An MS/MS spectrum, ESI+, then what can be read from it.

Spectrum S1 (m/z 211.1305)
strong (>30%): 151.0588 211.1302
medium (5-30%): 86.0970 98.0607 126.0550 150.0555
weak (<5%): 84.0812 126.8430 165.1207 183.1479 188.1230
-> By mass alone: 86.0970 C5H12N+. Possible markers: 86.0970 (leucine or isoleucine immonium). Formula: undetermined. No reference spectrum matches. Observed at 226 s.

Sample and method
Organism or sample type: Mus musculus
Acquired on: Q Exactive
Study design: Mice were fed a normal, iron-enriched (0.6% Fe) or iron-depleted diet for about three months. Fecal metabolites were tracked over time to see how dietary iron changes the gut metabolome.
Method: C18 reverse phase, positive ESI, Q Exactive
Extract: methanol-water (4:1)
Treatment: iron-deficient diet
Material: feces
Health: healthy
Time: day 75
Study: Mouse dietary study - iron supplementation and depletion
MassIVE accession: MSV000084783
